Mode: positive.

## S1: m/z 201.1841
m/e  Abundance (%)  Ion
201.1854  9  C12H25O2+ (precursor)
177.9796  9
177.9576  8
161.0822  11
159.9689  11
149.9850  13
137.0962  12
131.9744  32
123.0806  8
109.1012  23  C8H13+ (loss of C4H12O2)
103.0755  33  C5H11O2+ (loss of C7H14)
99.0805  11  C6H11O+
95.0856  33  C7H11+
89.0600  63
83.0859  13  C6H11+
83.0494  11  C5H7O+
81.0700  12  C6H9+
71.0860  44  C5H11+
69.0703  25  C5H9+
67.0546  9  C5H7+
57.0705  100  C4H9+
55.0549  23  C4H7+
Annotation: Tentatively Dodecanoic acid, CCCCCCCCCCCC(=O)O or a related isomer (C12H24O2, [M+H]+). RT 8.8 min.
Structure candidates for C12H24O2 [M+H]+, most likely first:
  Dodecanoic acid, CCCCCCCCCCCC(=O)O (0.39)
  something else (0.61)

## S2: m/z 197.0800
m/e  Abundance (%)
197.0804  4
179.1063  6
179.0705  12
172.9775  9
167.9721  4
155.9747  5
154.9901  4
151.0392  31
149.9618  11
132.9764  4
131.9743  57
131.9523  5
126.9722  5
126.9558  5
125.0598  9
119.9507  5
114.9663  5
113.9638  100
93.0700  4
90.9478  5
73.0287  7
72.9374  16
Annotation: Ion formula probably C10H13O4+. Another ion of the same compound would help confirm this. Some main peaks are unassigned, so the spectrum may be mixed. RT 8.0 min.

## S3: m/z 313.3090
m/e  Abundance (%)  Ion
313.3101  13  C20H41O2+ (precursor)
286.2820  10
285.2787  100  C18H37O2+ (loss of C2H4)
149.1326  7  C11H17+
135.1170  7
125.0964  7
121.1013  9
117.0914  10  C6H13O2+
109.1016  11  C8H13+
103.0756  23  C5H11O2+
101.0598  7  C5H9O2+
97.1015  17  C7H13+
95.0856  17  C7H11+
93.0701  7  C7H9+
89.0599  27
85.1014  39  C6H13+
83.0858  19  C6H11+
81.0701  14  C6H9+
71.0859  61  C5H11+
69.0703  23  C5H9+
57.0704  94  C4H9+
55.0548  14  C4H7+
Annotation: Ion C20H41O2+, likely [M+H]+ of C20H40O2; structure open. RT 8.9 min.
Structure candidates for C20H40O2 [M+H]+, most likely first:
  ethyl stearate, CCCCCCCCCCCCCCCCCC(=O)OCC (0.30)
  something else (0.70)

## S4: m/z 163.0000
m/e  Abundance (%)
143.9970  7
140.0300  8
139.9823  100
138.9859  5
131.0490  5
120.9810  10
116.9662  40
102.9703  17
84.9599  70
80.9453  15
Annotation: Reads as inorganic or metal-containing ion. RT 8.3 min.

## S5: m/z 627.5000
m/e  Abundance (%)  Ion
412.3663  12
411.3624  100
95.0859  5  C7H11+
81.0701  12  C6H9+
Annotation: Ion formula probably C38H68NaO5+. This scan alone may not settle the call. RT 7.7 min.

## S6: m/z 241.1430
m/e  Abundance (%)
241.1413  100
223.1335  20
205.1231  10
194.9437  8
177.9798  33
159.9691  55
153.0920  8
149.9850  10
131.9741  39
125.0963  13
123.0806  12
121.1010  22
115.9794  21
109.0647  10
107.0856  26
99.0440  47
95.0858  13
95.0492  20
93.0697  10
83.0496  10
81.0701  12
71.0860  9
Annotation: Losses from the precursor: H2O to 223.1335, 2 H2O to 205.1231, C6H10O4 to 95.0858. By mass alone: 153.0920 C9H13O2+, 107.0856 C8H11+, 95.0858 C7H11+, 93.0697 C7H9+, 83.0496 C5H7O+, 81.0701 C6H9+, 71.0860 C5H11+. RT 8.0 min.

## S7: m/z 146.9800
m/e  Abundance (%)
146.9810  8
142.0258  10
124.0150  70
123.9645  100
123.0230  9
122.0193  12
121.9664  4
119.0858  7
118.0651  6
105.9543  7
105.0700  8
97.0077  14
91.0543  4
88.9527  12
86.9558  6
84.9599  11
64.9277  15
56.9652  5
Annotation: Unassigned. RT 8.2 min.

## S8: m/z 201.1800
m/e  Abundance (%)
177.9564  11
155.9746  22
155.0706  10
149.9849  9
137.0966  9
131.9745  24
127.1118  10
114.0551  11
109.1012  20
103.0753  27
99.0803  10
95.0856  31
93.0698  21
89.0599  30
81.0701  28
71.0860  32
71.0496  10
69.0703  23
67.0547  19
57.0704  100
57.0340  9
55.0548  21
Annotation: Not annotated. RT 8.6 min.

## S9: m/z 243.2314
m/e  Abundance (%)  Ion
243.2324  26  C15H31O2+ (precursor)
207.1019  11
187.1484  12
133.1014  19
123.1166  18  C9H15+
123.0803  30
109.1013  22  C8H13+
107.0858  11  C8H11+
103.0755  21  C5H11O2+
101.0599  12  C5H9O2+
99.0439  20
95.0858  46  C7H11+
95.0494  11
93.0701  12  C7H9+
89.0597  32
85.1013  34  C6H13+
83.0857  24  C6H11+
81.0701  30  C6H9+
71.0859  56  C5H11+
69.0703  30  C5H9+
57.0704  100  C4H9+
55.0547  28  C4H7+
Annotation: Ion C15H31O2+, likely [M+H]+ of C15H30O2; structure open. RT 8.6 min.
Structure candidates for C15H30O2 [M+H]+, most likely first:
  Pentadecanoic acid, CCCCCCCCCCCCCCC(=O)O (0.12)
  Methyl tetradecanoate, CCCCCCCCCCCCCC(=O)OC (0.04)
  something else (0.84)

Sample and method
Species: Homo sapiens
MS platform: Q Exactive
Preparation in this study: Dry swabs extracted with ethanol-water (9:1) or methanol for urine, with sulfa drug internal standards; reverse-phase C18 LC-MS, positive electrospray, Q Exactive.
Run details: method: C18 positive ESI, Q Exactive; material: feces; extract: ethanol-water (9:1); clinical group: healthy
Data set: Amerindians UrbanizationGradient
